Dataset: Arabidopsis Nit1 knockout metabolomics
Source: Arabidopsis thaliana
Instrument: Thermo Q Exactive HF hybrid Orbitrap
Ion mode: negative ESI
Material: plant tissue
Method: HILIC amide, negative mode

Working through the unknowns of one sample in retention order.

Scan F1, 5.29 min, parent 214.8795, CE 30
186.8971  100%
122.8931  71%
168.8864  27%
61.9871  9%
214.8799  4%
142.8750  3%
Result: Reads as inorganic or metal-containing ion.

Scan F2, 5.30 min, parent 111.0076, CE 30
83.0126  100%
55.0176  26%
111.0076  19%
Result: Ion formula probably C5H3O3-.
Possible structures for C5H4O3 [M-H]- (probability): 3-hydroxy-2H-pyran-2-one, O=c1occcc1O 0.17; other 0.83
Peak formulas, by exact mass: 55.0176 C3H3O-; 83.0126 C4H3O2-; 111.0076 precursor

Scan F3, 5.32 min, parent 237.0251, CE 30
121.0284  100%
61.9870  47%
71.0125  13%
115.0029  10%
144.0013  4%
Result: The ion is C7H9O9-. Another ion of the same compound would help confirm this. The spectrum may be mixed.

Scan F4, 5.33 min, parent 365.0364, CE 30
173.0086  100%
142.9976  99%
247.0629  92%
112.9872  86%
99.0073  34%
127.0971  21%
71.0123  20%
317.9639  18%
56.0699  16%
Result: Ion formula probably C12H13O13-. Another ion of the same compound would help confirm this.
Peak formulas, by exact mass: 71.0123 C3H3O2-; 99.0073 C4H3O3-; 112.9872 C4HO4-; 142.9976 C5H3O5-; 173.0086 C6H5O6-

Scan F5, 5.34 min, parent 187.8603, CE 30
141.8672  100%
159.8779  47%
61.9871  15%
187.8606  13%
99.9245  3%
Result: Reads as inorganic or metal-containing ion.

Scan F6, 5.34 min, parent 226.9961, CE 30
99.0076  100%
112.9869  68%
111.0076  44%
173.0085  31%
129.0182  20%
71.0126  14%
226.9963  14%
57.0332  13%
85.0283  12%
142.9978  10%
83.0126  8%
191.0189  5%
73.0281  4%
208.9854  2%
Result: Ion C6H8ClO7-, likely [M-H]- of C6H9ClO7; structure open.
Possible structures (probability): O=C1OC(C(O)CO)C2(O)OC12O as [M+Cl]- 0.08; 5-[(1S)-1,2-dihydroxyethyl]-4-hydroperoxyoxolane-2,3-dione, O=C1OC(C(O)CO)C(OO)C1=O as [M+Cl]- 0.07; 5-[(1S)-1,2-dihydroxyethyl]-3,3-dihydroxyoxolane-2,4-dione, O=C1OC(C(O)CO)C(=O)C1(O)O as [M+Cl]- 0.06; O=C(O)C(O)C(O)C(Cl)C(O)C(=O)O as [M-H]- (in silico) 0.04; other 0.75
Peak formulas, by exact mass: 57.0332 C3H5O-; 71.0126 C3H3O2-; 73.0281 C3H5O2-; 83.0126 C4H3O2-; 85.0283 C4H5O2-; 99.0076 C4H3O3-; 111.0076 C5H3O3-; 112.9869 C4HO4-; 129.0182 C5H5O4-; 142.9978 C5H3O5-; 173.0085 C6H5O6-; 191.0189 C6H7O7-; 226.9963 precursor

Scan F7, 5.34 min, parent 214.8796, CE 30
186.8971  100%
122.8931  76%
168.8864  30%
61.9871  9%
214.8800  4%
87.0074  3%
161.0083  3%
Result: Reads as inorganic or metal-containing ion.

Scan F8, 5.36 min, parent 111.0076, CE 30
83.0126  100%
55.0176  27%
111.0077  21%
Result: Ion C5H3O3-, likely [M-H]- of C5H4O3; structure open. This scan alone may not settle the call.
Possible structures for C5H4O3 [M-H]- (probability): 3-hydroxy-2H-pyran-2-one, O=c1occcc1O 0.12; 2-hydroxyfuran-3-carbaldehyde, O=Cc1ccoc1O 0.05; 5-hydroxyfuran-2-carbaldehyde, O=Cc1ccc(O)o1 0.05; 3-hydroxyfuran-2-carbaldehyde, O=Cc1occc1O 0.04; 5-hydroxycyclopent-3-ene-1,2-dione, O=C1C=CC(O)C1=O (in silico) 0.03; other 0.71
Peak formulas, by exact mass: 55.0176 C3H3O-; 83.0126 C4H3O2-; 111.0077 precursor

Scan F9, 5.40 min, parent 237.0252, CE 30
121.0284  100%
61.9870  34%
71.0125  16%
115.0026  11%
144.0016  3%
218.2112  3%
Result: The ion is C7H9O9-. Another ion of the same compound would help confirm this. The spectrum may be mixed.

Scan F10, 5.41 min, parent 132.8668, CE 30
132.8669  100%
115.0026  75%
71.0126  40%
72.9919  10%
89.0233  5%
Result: No annotation. The spectrum may be mixed.

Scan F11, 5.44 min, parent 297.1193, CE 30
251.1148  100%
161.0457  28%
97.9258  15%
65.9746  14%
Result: The ion is C11H21O9-. This scan alone may not settle the call.

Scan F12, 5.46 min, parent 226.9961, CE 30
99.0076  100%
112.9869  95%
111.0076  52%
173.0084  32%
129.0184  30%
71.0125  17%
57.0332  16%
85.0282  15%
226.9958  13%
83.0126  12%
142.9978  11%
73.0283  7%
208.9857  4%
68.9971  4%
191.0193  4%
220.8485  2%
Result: Ion C6H8ClO7-, likely [M-H]- of C6H9ClO7; structure open.
Possible structures (probability): O=C1OC(C(O)CO)C2(O)OC12O as [M+Cl]- 0.08; 5-[(1S)-1,2-dihydroxyethyl]-4-hydroperoxyoxolane-2,3-dione, O=C1OC(C(O)CO)C(OO)C1=O as [M+Cl]- 0.07; 5-[(1S)-1,2-dihydroxyethyl]-3,3-dihydroxyoxolane-2,4-dione, O=C1OC(C(O)CO)C(=O)C1(O)O as [M+Cl]- 0.06; O=C(O)C(O)C(O)C(Cl)C(O)C(=O)O as [M-H]- (in silico) 0.04; other 0.75
Peak formulas, by exact mass: 57.0332 C3H5O-; 71.0125 C3H3O2-; 73.0283 C3H5O2-; 83.0126 C4H3O2-; 85.0282 C4H5O2-; 99.0076 C4H3O3-; 111.0076 C5H3O3-; 112.9869 C4HO4-; 129.0184 C5H5O4-; 142.9978 C5H3O5-; 173.0084 C6H5O6-; 208.9857 C6H6ClO6-; 226.9958 precursor

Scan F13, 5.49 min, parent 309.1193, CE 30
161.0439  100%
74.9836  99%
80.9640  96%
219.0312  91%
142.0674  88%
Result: Ion formula probably C12H21O9-. This scan alone may not settle the call.

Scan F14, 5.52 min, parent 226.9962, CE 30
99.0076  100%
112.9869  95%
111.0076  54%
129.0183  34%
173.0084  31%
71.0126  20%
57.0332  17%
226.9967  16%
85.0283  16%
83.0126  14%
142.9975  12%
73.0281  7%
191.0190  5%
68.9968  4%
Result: Ion C6H8ClO7-, likely [M-H]- of C6H9ClO7; structure open.
Possible structures (probability): O=C1OC(C(O)CO)C2(O)OC12O as [M+Cl]- 0.08; 5-[(1S)-1,2-dihydroxyethyl]-4-hydroperoxyoxolane-2,3-dione, O=C1OC(C(O)CO)C(OO)C1=O as [M+Cl]- 0.07; 5-[(1S)-1,2-dihydroxyethyl]-3,3-dihydroxyoxolane-2,4-dione, O=C1OC(C(O)CO)C(=O)C1(O)O as [M+Cl]- 0.06; O=C(O)C(O)C(O)C(Cl)C(O)C(=O)O as [M-H]- (in silico) 0.04; other 0.75
Peak formulas, by exact mass: 57.0332 C3H5O-; 71.0126 C3H3O2-; 73.0281 C3H5O2-; 83.0126 C4H3O2-; 85.0283 C4H5O2-; 99.0076 C4H3O3-; 111.0076 C5H3O3-; 112.9869 C4HO4-; 129.0183 C5H5O4-; 142.9975 C5H3O5-; 173.0084 C6H5O6-; 191.0190 C6H7O7-; 226.9967 precursor

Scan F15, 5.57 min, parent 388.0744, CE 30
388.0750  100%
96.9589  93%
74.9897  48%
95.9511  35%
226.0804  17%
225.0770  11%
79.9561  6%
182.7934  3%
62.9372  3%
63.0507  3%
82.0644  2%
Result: [M-H]- of C12H23NO9S2; a weak lead is CC(C)CCC(=NOS(=O)(=O)O)SC1OC(CO)C(O)C(O)C1O or something close to it. Likely class: Organooxygen compounds.
Possible structures for C12H23NO9S2 [M-H]- (probability): n-Pentyl glucosinolate, CCCCCC(=NOS(=O)(=O)O)SC1OC(CO)C(O)C(O)C1O 0.13; CC(C)CCC(=NOS(=O)(=O)O)SC1OC(CO)C(O)C(O)C1O 0.07; 2-Methylbutyl glucosinolate, CCC(C)CC(=NOS(=O)(=O)O)SC1OC(CO)C(O)C(O)C1O 0.06; CCC(CC)C(=NOS(=O)(=O)O)SC1OC(CO)C(O)C(O)C1O 0.04; other 0.70
Peak formulas, by exact mass: 74.9897 C2H3OS-; 96.9589 HO4S-; 388.0750 precursor

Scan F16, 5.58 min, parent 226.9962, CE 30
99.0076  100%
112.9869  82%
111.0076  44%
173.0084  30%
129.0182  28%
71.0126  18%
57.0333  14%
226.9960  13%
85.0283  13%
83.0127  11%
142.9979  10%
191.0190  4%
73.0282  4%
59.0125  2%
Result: Ion C6H8ClO7-, likely [M-H]- of C6H9ClO7; structure open.
Possible structures (probability): O=C1OC(C(O)CO)C2(O)OC12O as [M+Cl]- 0.08; 5-[(1S)-1,2-dihydroxyethyl]-4-hydroperoxyoxolane-2,3-dione, O=C1OC(C(O)CO)C(OO)C1=O as [M+Cl]- 0.07; 5-[(1S)-1,2-dihydroxyethyl]-3,3-dihydroxyoxolane-2,4-dione, O=C1OC(C(O)CO)C(=O)C1(O)O as [M+Cl]- 0.06; O=C(O)C(O)C(O)C(Cl)C(O)C(=O)O as [M-H]- (in silico) 0.04; other 0.75
Peak formulas, by exact mass: 57.0333 C3H5O-; 71.0126 C3H3O2-; 73.0282 C3H5O2-; 83.0127 C4H3O2-; 85.0283 C4H5O2-; 99.0076 C4H3O3-; 111.0076 C5H3O3-; 112.9869 C4HO4-; 129.0182 C5H5O4-; 142.9979 C5H3O5-; 173.0084 C6H5O6-; 191.0190 C6H7O7-; 226.9960 precursor

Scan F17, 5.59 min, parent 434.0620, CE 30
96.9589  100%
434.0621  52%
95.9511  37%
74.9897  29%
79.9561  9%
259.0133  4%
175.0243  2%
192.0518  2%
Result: Tentatively 5-Methylthio-n-pentyl glucosinolate, CSCCCCCC(=NOS(=O)(=O)O)SC1OC(CO)C(O)C(O)C1O (C13H25NO9S3, [M-H]-). Likely class: Organooxygen compounds.
Possible structures for C13H25NO9S3 [M-H]- (probability): 5-Methylthio-n-pentyl glucosinolate, CSCCCCCC(=NOS(=O)(=O)O)SC1OC(CO)C(O)C(O)C1O 0.68; other 0.32
Peak formulas, by exact mass: 74.9897 C2H3OS-; 96.9589 HO4S-; 434.0621 precursor

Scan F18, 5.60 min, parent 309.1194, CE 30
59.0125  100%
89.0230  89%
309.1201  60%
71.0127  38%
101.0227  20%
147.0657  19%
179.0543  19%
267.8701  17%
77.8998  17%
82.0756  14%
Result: Losses from the precursor: C6H10O5 to 147.0657. Candidate ion formulas, none certain: C12H21O9- (score 0.83, explains 76%); C13H17N4O5- (score 0.10, explains 76%). If C12H21O9-: assigned ions: 179.0543 C6H11O6-, 147.0657 C6H11O4-, 101.0227 C4H5O3-, 89.0230 C3H5O3-, 71.0127 C3H3O2-, 59.0125 C2H3O2-.

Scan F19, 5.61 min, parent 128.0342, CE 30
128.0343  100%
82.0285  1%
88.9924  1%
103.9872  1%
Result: Ion formula probably C5H6NO3-.

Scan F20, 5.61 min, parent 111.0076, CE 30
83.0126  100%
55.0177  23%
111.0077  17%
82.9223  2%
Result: Ion C5H3O3-, likely [M-H]- of C5H4O3; structure open. This scan alone may not settle the call.
Peak formulas, by exact mass: 55.0177 C3H3O-; 83.0126 C4H3O2-; 111.0077 precursor

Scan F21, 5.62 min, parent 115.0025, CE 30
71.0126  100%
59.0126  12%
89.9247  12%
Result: Ion formula probably C4H3O4-. Possibly formed in the source.
Peak formulas, by exact mass: 59.0126 C2H3O2-; 71.0126 C3H3O2-

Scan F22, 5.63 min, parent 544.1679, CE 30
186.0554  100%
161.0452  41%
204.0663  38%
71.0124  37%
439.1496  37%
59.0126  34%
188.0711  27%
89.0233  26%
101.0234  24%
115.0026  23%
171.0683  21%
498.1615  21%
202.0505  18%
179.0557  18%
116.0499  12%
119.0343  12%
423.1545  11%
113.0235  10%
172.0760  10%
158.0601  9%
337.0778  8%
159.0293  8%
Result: Ion formula probably C23H30NO14-.
Peak formulas, by exact mass: 59.0126 C2H3O2-; 71.0124 C3H3O2-; 89.0233 C3H5O3-; 101.0234 C4H5O3-; 113.0235 C5H5O3-; 115.0026 C4H3O4-; 116.0499 C8H6N-; 119.0343 C4H7O4-; 158.0601 C10H8NO-; 159.0293 C6H7O5-; 161.0452 C6H9O5-; 172.0760 C11H10NO-; 179.0557 C6H11O6-; 186.0554 C11H8NO2-; 188.0711 C11H10NO2-; 202.0505 C11H8NO3-; 204.0663 C11H10NO3-; 498.1615 C22H28NO12-
